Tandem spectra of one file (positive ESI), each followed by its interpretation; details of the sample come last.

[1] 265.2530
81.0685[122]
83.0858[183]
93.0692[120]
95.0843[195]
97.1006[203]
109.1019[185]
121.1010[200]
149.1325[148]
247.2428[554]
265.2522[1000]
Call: Composition C18H33O+; not identified further. Elutes at 332 s.

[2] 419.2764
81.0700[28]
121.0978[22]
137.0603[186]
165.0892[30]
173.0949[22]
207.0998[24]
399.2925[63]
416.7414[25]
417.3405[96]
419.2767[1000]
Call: Best ion formula, uncertain: C23H40NaO5+. This ion alone may not settle the call. Elutes at 332 s.

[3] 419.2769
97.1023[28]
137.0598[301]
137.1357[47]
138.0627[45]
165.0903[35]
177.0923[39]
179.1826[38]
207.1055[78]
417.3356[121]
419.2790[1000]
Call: By mass alone: 137.0598 C8H9O2+. Elutes at 333 s.

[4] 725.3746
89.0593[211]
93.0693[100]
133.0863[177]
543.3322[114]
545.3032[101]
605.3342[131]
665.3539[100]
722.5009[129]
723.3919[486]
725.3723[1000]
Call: By mass alone: 93.0693 C7H9+, 89.0593 C4H9O2+. Elutes at 333 s.

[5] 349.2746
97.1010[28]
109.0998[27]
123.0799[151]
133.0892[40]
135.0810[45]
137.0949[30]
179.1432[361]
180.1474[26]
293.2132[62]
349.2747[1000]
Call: Best ion formula, uncertain: C22H37O3+. Elutes at 333 s.

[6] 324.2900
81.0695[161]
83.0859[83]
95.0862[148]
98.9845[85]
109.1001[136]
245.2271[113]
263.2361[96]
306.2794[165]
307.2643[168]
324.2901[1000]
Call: Composition C20H38NO2+; not identified further. A better scan would help confirm this. Elutes at 333 s.

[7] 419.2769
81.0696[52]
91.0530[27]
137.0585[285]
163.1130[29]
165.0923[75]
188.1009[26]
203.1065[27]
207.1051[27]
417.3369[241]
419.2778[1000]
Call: Composition C23H40NaO5+; not identified further. This ion alone may not settle the call. Elutes at 334 s.

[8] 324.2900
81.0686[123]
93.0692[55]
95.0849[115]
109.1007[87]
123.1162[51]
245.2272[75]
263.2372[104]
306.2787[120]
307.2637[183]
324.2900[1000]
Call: Composition C20H38NO2+; not identified further. Elutes at 334 s.

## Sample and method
Sample origin: Homo sapiens
Acquired on: maXis
Preparation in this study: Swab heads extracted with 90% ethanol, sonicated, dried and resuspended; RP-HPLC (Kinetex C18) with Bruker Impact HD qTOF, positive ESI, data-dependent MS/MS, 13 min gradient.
Sample metadata: material: feces (swab extract); method: RP C18 LC-MS/MS positive, maXis qTOF; extract: 90% ethanol
Dataset: AMG 500 antibiotics 09222016
MassIVE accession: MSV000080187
